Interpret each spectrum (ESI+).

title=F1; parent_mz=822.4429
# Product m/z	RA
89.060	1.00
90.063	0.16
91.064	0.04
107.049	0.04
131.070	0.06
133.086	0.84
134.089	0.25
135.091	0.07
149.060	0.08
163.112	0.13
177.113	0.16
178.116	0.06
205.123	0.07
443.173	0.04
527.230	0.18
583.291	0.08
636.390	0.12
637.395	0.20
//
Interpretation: Fragments with one fitting formula: 163.112 C11H15O+, 133.086 C6H13O3+, 131.070 C6H11O3+, 89.060 C4H9O2+. Often a marker: 133.086 (polyethylene glycol unit), 89.060 (polyethylene glycol unit); isomers are possible. tR 10.7 min.

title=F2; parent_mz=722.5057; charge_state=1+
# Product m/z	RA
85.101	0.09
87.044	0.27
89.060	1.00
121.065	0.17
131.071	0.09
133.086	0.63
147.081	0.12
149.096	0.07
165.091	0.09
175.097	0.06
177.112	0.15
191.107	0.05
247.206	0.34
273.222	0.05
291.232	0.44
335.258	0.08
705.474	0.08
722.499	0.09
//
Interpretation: Tentatively CCCCCCCCCc1ccc(OCCOCCOCCOCCOCCOCCOCCOCCOCCOCCOCCO)cc1 or a related isomer (C37H68O12, [M+NH4]+). Likely class: Phenol ethers. Estimated probability 0.52. tR 10.6 min.
Candidates for C37H68O12 [M+NH4]+, with the chance of each: CCCCCCCCCc1ccc(OCCOCCOCCOCCOCCOCCOCCOCCOCCOCCOCCO)cc1 0.37 | CCCCCCC(C)(C)c1ccc(OCCOCCOCCOCCOCCOCCOCCOCCOCCOCCOCCO)cc1 0.11 | CCC(C)CCC(CC)c1ccc(OCCOCCOCCOCCOCCOCCOCCOCCOCCOCCOCCO)cc1 0.06 | other 0.46
Peak assignments: 85.101: C6H13+ | 87.044: C4H7O2+ | 89.060: C4H9O2+ | 121.065: C8H9O+ | 131.071: C6H11O3+ | 133.086: C6H13O3+ | 147.081: C10H11O+ | 149.096: C10H13O+ | 165.091: C10H13O2+ | 175.097: C8H15O4+ | 177.112: C8H17O4+ | 191.107: C12H15O2+ | 247.206: C17H27O+ | 273.222: C19H29O+ | 291.232: C19H31O2+ | 335.258: C21H35O3+ | 722.499: precursor

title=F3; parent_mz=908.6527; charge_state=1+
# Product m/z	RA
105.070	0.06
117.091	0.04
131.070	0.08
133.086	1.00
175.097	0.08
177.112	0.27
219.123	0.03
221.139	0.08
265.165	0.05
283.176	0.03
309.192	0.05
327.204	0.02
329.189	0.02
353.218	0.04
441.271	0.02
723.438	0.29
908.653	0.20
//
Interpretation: Ion formula probably C44H94NO17+. Estimated probability 0.69. tR 10.7 min.
Candidates for C44H90O17 [M+NH4]+, with the chance of each: CCCCCCCCCCCCOCCOCCOCCOCCOCCOCCOCCOCCOCCOCCOCCOCCOCCOCCOCCOCCO 0.49 | other 0.51
Peak assignments: 105.070: C8H9+ | 131.070: C6H11O3+ | 133.086: C6H13O3+ | 175.097: C8H15O4+ | 177.112: C8H17O4+ | 221.139: C10H21O5+ | 265.165: C12H25O6+ | 309.192: C14H29O7+ | 723.438: C32H67O17+ (C12H27N lost) | 908.653: precursor

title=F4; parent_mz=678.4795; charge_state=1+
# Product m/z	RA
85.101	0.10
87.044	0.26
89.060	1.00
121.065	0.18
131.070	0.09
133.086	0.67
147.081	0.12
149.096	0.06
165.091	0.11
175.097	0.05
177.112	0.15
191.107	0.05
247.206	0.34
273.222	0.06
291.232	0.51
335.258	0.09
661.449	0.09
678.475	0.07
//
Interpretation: Tentatively CCCCCCCCCc1ccc(OCCOCCOCCOCCOCCOCCOCCOCCOCCOCCO)cc1 or a related isomer (C35H64O11, [M+NH4]+). Likely class: Phenol ethers. Estimated probability 0.52. tR 10.6 min.
Candidates for C35H64O11 [M+NH4]+, with the chance of each: CCCCCCCCCc1ccc(OCCOCCOCCOCCOCCOCCOCCOCCOCCOCCO)cc1 0.18 | CCCCCCC(C)(C)c1ccc(OCCOCCOCCOCCOCCOCCOCCOCCOCCOCCO)cc1 0.14 | CC(C)CC(C)CC(C)c1ccc(OCCOCCOCCOCCOCCOCCOCCOCCOCCOCCO)cc1 0.06 | other 0.62
Peak assignments: 85.101: C6H13+ | 87.044: C4H7O2+ | 89.060: C4H9O2+ | 121.065: C8H9O+ | 131.070: C6H11O3+ | 133.086: C6H13O3+ | 147.081: C10H11O+ | 149.096: C10H13O+ | 165.091: C10H13O2+ | 175.097: C8H15O4+ | 177.112: C8H17O4+ | 191.107: C12H15O2+ | 247.206: C17H27O+ | 273.222: C19H29O+ | 291.232: C19H31O2+ | 335.258: C21H35O3+ | 678.475: precursor

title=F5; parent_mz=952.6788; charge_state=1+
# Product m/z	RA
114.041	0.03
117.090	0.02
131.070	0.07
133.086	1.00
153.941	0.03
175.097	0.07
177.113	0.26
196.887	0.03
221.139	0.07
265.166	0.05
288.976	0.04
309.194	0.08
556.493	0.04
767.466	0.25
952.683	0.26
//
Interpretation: C46H98NO18+; most likely C46H94O18 as [M+NH4]+. No structure assigned. Estimated probability 0.74. tR 10.6 min.
Candidates for C46H94O18 [M+NH4]+, with the chance of each: CCCCCCCCCCCCOCCOCCOCCOCCOCCOCCOCCOCCOCCOCCOCCOCCOCCOCCOCCOCCOCCO 0.48 | other 0.52
Peak assignments: 131.070: C6H11O3+ | 133.086: C6H13O3+ | 175.097: C8H15O4+ | 177.113: C8H17O4+ | 221.139: C10H21O5+ | 767.466: C34H71O18+ (C12H27N lost) | 952.683: precursor

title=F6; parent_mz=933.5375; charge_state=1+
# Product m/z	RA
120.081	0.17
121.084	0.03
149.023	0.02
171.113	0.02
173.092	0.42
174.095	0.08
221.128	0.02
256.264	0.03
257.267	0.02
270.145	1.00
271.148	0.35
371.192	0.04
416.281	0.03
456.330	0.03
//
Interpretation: Fragments with one fitting formula: 173.092 C7H13N2O3+, 120.081 C8H10N+. Often a marker: 120.081 (phenylalanine immonium); isomers are possible. tR 10.6 min.

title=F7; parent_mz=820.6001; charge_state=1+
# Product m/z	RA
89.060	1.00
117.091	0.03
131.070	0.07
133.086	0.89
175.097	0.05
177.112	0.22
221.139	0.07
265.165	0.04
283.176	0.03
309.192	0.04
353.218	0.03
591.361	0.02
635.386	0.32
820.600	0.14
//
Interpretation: Fragments with one fitting formula: 133.086 C6H13O3+, 131.070 C6H11O3+, 89.060 C4H9O2+. Often a marker: 133.086 (polyethylene glycol unit), 89.060 (polyethylene glycol unit); isomers are possible. tR 10.7 min.

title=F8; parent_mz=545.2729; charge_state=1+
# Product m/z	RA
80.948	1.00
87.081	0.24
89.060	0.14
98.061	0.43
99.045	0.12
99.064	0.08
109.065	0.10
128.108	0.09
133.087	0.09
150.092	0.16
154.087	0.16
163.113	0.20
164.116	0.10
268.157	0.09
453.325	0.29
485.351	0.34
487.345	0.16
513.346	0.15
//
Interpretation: Ion formula probably C26H37N6O7+. This spectrum alone may not be enough to confirm it. tR 10.6 min.

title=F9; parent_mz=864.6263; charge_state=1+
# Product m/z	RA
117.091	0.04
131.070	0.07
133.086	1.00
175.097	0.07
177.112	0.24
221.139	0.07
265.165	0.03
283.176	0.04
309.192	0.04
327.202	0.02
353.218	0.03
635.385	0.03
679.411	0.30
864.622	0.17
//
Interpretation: C42H90NO16+; most likely C42H86O16 as [M+NH4]+. No structure assigned. Estimated probability 0.80. tR 10.7 min.
Candidates for C42H86O16 [M+NH4]+, with the chance of each: CCCCCCCCCCCCOCCOCCOCCOCCOCCOCCOCCOCCOCCOCCOCCOCCOCCOCCOCCO 0.50 | other 0.50
Peak assignments: 131.070: C6H11O3+ | 133.086: C6H13O3+ | 175.097: C8H15O4+ | 177.112: C8H17O4+ | 221.139: C10H21O5+ | 283.176: C12H27O7+ | 679.411: C30H63O16+ (C12H27N lost) | 864.622: precursor

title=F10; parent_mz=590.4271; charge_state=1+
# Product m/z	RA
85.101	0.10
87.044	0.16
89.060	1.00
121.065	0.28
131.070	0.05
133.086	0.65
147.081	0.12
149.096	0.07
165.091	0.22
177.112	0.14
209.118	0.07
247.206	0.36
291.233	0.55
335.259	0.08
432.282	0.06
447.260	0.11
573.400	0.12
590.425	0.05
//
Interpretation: Tentatively CCCCCCCCCc1ccc(OCCOCCOCCOCCOCCOCCOCCOCCO)cc1 or a related isomer (C31H56O9, [M+NH4]+). Estimated probability 0.52. tR 10.6 min.
Candidates for C31H56O9 [M+NH4]+, with the chance of each: CCCCCCCCCc1ccc(OCCOCCOCCOCCOCCOCCOCCOCCO)cc1 0.30 | CCCCCCC(C)(C)c1ccc(OCCOCCOCCOCCOCCOCCOCCOCCO)cc1 0.20 | other 0.50
Peak assignments: 85.101: C6H13+ | 87.044: C4H7O2+ | 121.065: C8H9O+ | 131.070: C6H11O3+ | 147.081: C10H11O+ | 149.096: C10H13O+ | 165.091: C10H13O2+ | 209.118: C12H17O3+ | 247.206: C17H27O+ | 291.233: C19H31O2+ | 447.260: C22H39O9+ (C9H21N lost) | 573.400: C31H57O9+ (NH3 lost) | 590.425: precursor

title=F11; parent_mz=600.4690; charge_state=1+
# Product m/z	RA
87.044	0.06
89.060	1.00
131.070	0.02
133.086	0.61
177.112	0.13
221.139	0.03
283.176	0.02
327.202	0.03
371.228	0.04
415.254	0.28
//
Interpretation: [M+NH4]+ of C30H62O10; probably Polidocanol, CCCCCCCCCCCCOCCOCCOCCOCCOCCOCCOCCOCCOCCO or a near isomer. Likely class: Organooxygen compounds. Estimated probability 0.86. tR 10.7 min.
Candidates for C30H62O10 [M+NH4]+, with the chance of each: Polidocanol, CCCCCCCCCCCCOCCOCCOCCOCCOCCOCCOCCOCCOCCO 0.86 | other 0.14
Peak assignments: 87.044: C4H7O2+ | 89.060: C4H9O2+ | 133.086: C6H13O3+ | 177.112: C8H17O4+ | 415.254: C18H39O10+ (C12H27N lost)

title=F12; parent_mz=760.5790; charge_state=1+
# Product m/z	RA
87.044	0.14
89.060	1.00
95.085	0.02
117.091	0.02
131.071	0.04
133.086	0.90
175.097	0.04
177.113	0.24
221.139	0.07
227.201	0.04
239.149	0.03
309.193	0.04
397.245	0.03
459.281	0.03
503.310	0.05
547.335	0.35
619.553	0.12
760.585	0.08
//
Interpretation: C38H82NO13+; most likely C38H78O13 as [M+NH4]+. No structure assigned. Likely class: Organooxygen compounds. Estimated probability 0.81. tR 10.6 min.
Candidates for C38H78O13 [M+NH4]+, with the chance of each: CCCCCCCCCCCCCCOCCOCCOCCOCCOCCOCCOCCOCCOCCOCCOCCOCCO 0.36 | CCCCCCCCCCCCC(C)OCCOCCOCCOCCOCCOCCOCCOCCOCCOCCOCCOCCO (in silico) 0.03 | other 0.61
Peak assignments: 87.044: C4H7O2+ | 89.060: C4H9O2+ | 131.071: C6H11O3+ | 133.086: C6H13O3+ | 175.097: C8H15O4+ | 177.113: C8H17O4+ | 221.139: C10H21O5+ | 619.553: C36H75O7+ (C2H7NO6 lost) | 760.585: precursor

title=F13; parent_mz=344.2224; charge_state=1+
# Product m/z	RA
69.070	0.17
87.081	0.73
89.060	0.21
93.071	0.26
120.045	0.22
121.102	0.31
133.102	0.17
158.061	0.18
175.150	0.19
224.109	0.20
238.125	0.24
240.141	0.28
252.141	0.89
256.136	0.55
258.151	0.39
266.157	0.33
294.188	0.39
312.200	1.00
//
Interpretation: Ion formula probably C21H30NO3+. Some main peaks are unassigned, so the spectrum may be mixed. tR 10.7 min.

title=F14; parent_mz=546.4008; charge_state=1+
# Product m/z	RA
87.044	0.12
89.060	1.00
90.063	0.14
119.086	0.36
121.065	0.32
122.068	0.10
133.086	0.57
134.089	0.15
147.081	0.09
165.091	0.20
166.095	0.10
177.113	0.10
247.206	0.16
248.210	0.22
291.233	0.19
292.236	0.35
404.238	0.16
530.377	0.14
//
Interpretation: Tentatively CCCCCCCCCc1ccc(OCCOCCOCCOCCOCCOCCOCCO)cc1 or a related isomer (C29H52O8, [M+NH4]+). Likely class: Benzene and substituted derivatives. Estimated probability 0.52. tR 10.6 min.
Candidates for C29H52O8 [M+NH4]+, with the chance of each: CCCCCCCCCc1ccc(OCCOCCOCCOCCOCCOCCOCCO)cc1 0.22 | CCCCCCC(C)(C)c1ccc(OCCOCCOCCOCCOCCOCCOCCO)cc1 0.18 | other 0.60
Peak assignments: 87.044: C4H7O2+ | 119.086: C9H11+ | 121.065: C8H9O+ | 147.081: C10H11O+ | 165.091: C10H13O2+ | 247.206: C17H27O+ | 291.233: C19H31O2+

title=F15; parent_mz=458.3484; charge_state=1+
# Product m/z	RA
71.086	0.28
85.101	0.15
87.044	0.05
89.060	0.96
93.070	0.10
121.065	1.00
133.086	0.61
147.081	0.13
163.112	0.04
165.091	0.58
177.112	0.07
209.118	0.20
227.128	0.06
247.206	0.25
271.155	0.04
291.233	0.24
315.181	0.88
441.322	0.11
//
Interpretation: Tentatively CCCCCCCCCc1ccc(OCCOCCOCCOCCOCCO)cc1 or a related isomer (C25H44O6, [M+NH4]+). Likely class: Benzene and substituted derivatives. Estimated probability 0.51. tR 10.7 min.
Candidates for C25H44O6 [M+NH4]+, with the chance of each: CCCCCCC(C)(C)c1ccc(OCCOCCOCCOCCOCCO)cc1 0.28 | CCCCCCCCCc1ccc(OCCOCCOCCOCCOCCO)cc1 0.14 | other 0.58
Peak assignments: 71.086: C5H11+ | 85.101: C6H13+ | 87.044: C4H7O2+ | 93.070: C7H9+ | 121.065: C8H9O+ | 147.081: C10H11O+ | 163.112: C11H15O+ | 165.091: C10H13O2+ | 209.118: C12H17O3+ | 227.128: C12H19O4+ | 247.206: C17H27O+ | 271.155: C14H23O5+ (C11H25NO lost) | 315.181: C16H27O6+ (C9H21N lost) | 441.322: C25H45O6+ (NH3 lost)

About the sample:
Source: Burkholderia
Mass spectrometer: Orbitrap ID-X
Study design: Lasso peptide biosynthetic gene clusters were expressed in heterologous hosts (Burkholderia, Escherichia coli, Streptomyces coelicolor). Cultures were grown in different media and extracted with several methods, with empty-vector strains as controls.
Extract: butanol
Method: Orbitrap ID-X LC-MS/MS
Medium: 2S4G
Study: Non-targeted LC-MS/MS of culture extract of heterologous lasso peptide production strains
